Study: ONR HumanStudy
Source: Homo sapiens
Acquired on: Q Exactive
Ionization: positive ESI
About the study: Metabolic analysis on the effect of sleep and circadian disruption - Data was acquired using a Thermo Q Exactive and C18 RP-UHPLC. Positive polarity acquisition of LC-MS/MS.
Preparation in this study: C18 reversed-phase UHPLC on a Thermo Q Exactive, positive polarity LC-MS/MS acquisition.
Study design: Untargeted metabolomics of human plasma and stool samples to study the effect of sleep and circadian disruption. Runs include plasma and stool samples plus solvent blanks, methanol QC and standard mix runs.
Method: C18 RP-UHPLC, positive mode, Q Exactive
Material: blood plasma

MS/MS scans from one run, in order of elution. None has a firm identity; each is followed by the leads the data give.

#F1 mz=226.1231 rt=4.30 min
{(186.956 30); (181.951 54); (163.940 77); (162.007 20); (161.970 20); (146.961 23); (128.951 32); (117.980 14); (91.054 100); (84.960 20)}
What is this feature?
Ion formula probably C15H16NO+. Some main peaks are unassigned, so the spectrum may be mixed.

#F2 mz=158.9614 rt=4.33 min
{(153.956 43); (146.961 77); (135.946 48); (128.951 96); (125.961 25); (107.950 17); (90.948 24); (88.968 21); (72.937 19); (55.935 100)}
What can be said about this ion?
Reads as inorganic or metal-containing ion.

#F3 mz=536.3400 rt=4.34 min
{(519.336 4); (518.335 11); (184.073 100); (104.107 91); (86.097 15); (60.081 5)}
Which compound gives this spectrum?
Fragments with one fitting formula: 104.107 C5H14NO+, 86.097 C5H12N+, 60.081 C3H10N+. Commonly read as 104.107 (choline), though other structures fit. Ranked ion formulas (unconfirmed): C30H50NO5S+, score 0.28; C24H51NNaO10+, score 0.27. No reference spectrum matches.

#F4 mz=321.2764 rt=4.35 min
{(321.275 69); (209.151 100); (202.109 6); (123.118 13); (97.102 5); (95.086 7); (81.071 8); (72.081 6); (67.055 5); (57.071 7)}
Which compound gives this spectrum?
Fragments with one fitting formula: 97.102 C7H13+, 95.086 C7H11+, 81.071 C6H9+, 72.081 C4H10N+, 57.071 C4H9+. No confident formula. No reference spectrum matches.

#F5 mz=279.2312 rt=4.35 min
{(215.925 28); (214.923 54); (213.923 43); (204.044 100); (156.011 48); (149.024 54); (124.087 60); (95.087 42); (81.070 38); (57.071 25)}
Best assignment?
Composition C18H31O2+; not identified further. Some main peaks are unassigned, so the spectrum may be mixed.

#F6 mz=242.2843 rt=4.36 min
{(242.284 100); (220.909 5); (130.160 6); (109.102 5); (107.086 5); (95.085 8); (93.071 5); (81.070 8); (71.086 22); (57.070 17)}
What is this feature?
Composition C16H36N+; not identified further.

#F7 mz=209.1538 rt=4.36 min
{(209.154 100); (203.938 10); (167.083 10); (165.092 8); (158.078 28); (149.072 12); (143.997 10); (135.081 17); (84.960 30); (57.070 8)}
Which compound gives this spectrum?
Ion formula probably C13H21O2+.

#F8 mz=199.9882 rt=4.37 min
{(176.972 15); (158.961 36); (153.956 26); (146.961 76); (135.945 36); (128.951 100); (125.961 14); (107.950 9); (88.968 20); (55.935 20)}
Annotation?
Reads as inorganic or metal-containing ion.

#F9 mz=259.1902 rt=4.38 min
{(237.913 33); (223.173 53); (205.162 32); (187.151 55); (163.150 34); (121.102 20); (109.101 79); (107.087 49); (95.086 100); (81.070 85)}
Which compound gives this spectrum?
Ion formula probably C14H27O4+. This spectrum alone may not be enough to confirm it.

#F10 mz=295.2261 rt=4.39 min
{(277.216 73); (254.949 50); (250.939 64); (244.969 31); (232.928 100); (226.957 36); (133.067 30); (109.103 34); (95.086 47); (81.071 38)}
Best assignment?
Mass differences fit H2O to 277.216. Fragments with one fitting formula: 95.086 C7H11+, 81.071 C6H9+. No confident formula. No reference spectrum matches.

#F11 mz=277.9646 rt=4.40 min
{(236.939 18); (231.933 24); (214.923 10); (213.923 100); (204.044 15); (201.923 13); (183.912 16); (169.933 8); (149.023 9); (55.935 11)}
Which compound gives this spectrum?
Reads as inorganic or metal-containing ion.

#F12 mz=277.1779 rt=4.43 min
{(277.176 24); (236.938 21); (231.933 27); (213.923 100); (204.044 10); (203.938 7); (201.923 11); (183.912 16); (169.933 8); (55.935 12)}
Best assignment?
Ion formula probably C17H25O3+. A better scan would help confirm this. Some main peaks are unassigned, so the spectrum may be mixed.

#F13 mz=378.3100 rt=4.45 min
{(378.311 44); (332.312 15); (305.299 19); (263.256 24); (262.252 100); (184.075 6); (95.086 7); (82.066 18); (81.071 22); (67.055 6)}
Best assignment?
Fragments with one fitting formula: 95.086 C7H11+, 82.066 C5H8N+, 81.071 C6H9+, 67.055 C5H7+. No confident formula. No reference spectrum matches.

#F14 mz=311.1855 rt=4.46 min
{(311.189 10) <precursor>; (269.113 11); (255.122 19) <C13H19O5+ (C4H8 lost)>; (238.115 14); (237.112 83) <C13H17O4+ (C4H10O lost)>; (210.121 13); (209.117 100) <C12H17O3+>; (156.079 6); (153.057 8); (57.070 13) <C4H9+>}
What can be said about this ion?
Likely formula C17H26O5 ([M+H]+, ion C17H27O5+).

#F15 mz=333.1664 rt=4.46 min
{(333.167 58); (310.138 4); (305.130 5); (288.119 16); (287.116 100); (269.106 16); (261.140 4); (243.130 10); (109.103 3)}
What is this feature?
Ion formula probably C17H26NaO5+. Another ion of the same compound would help confirm this. Some main peaks are unassigned, so the spectrum may be mixed.

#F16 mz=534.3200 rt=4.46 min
{(284.942 3); (202.110 3); (185.080 4); (184.073 100) <C5H15NO4P+>; (149.855 3); (129.952 3); (125.001 3); (104.107 92) <C5H14NO+>; (86.097 19) <C5H12N+>; (84.082 3)}
What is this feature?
Probably PC 18:2, C26H48NO8P, as [M+H]+.

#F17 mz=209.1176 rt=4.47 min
{(209.117 100) <precursor>; (154.058 5); (153.055 45) <C8H9O3+ (C4H8 lost)>; (143.997 12); (139.039 30) <C7H7O3+ (C5H10 lost)>; (135.044 15) <C8H7O2+ (C4H10O lost)>; (117.960 5); (102.970 8); (84.960 32); (57.070 10) <C4H9+>}
What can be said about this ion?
Ion formula probably C12H17O3+. Possibly formed in the source.

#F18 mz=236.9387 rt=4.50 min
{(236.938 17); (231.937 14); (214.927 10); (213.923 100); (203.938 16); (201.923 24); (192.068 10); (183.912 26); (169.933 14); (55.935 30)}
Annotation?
Reads as inorganic or metal-containing ion.

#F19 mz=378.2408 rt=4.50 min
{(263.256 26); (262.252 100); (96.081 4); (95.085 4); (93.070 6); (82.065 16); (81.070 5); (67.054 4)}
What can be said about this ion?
Composition C18H37NO5P+; not identified further.

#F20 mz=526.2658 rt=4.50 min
{(464.236 16); (463.232 48) <C25H35O8+ (CH5NO2 lost)>; (288.203 23); (287.200 100) <C19H27O2+>; (245.153 23) <C16H21O2+>; (217.122 12) <C14H17O2+>; (205.122 55) <C13H17O2+>; (191.107 49) <C12H15O2+>; (141.018 46) <C6H5O4+>; (85.028 11) <C4H5O2+>}
What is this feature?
Likely formula C26H36O10 ([M+NH4]+, ion C26H40NO10+).

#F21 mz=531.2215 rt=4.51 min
{(531.221 100) <precursor>; (375.235 4); (356.195 9) <C20H29NaO4+•>; (355.188 69) <C20H28NaO4+>; (310.190 7); (309.187 30); (202.109 5); (123.118 4); (81.071 4) <C6H9+>}
Best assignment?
Likely formula C26H36O10 ([M+Na]+, ion C26H36NaO10+).

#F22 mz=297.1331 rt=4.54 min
{(280.267 5); (256.266 5); (250.938 7); (232.928 13); (134.068 12); (133.065 100) <C9H9O+>; (107.087 4); (95.086 6) <C7H11+>; (84.960 4); (81.071 5) <C6H9+>}
What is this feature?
Likely formula C15H20O6 ([M+H]+, ion C15H21O6+).

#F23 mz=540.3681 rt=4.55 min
{(540.367 14) <precursor>; (522.357 6) <C26H53NO7P+ (H2O lost)>; (185.077 6); (184.073 100) <C5H15NO4P+>; (125.000 7) <C2H6O4P+>; (105.111 5); (104.107 84) <C5H14NO+>; (86.096 15) <C5H12N+>; (60.081 4) <C3H10N+>}
Best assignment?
Likely formula C26H54NO8P ([M+H]+, ion C26H55NO8P+). Class: Glycerophospholipids.

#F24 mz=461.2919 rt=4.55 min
{(461.298 15); (288.203 21); (287.200 100) <C19H27O2+>; (277.146 13); (269.189 35) <C19H25O+>; (251.183 17); (205.125 18); (191.106 26) <C12H15O2+>; (173.098 16); (141.020 15)}
Annotation?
Likely formula C27H40O6 ([M+H]+, ion C27H41O6+). A better scan would help confirm this.

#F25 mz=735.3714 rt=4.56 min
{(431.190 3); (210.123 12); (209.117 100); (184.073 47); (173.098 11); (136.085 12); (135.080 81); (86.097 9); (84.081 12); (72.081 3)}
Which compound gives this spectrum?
Fragments with one fitting formula: 86.097 C5H12N+, 84.081 C5H10N+. No confident formula. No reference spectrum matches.

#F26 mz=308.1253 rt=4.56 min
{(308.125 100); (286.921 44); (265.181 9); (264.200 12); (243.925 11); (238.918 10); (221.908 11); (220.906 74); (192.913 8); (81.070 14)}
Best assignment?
Composition C17H19NNaO3+; not identified further. Another ion of the same compound would help confirm this.

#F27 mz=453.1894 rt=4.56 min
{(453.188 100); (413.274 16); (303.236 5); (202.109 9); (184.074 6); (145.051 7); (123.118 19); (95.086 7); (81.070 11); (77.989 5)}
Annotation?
Fragments with one fitting formula: 95.086 C7H11+, 81.070 C6H9+. No confident formula. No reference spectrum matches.

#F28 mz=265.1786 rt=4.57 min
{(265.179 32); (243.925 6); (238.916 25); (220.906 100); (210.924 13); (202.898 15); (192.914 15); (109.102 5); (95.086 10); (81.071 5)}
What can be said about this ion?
Ion formula probably C16H25O3+. This spectrum alone may not be enough to confirm it. Some main peaks are unassigned, so the spectrum may be mixed.

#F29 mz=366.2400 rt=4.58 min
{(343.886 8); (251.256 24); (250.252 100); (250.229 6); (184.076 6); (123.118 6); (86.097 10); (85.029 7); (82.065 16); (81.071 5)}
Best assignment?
Likely formula C17H36NO5P ([M+H]+, ion C17H37NO5P+).

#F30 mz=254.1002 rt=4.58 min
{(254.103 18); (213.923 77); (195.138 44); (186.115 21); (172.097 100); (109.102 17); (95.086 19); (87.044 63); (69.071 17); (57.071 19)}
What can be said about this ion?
Tentatively 2-[acetyl(2-acetyloxyethyl)amino]ethyl acetate, CC(=O)OCCN(CCOC(C)=O)C(C)=O (C10H17NO5, [M+Na]+).
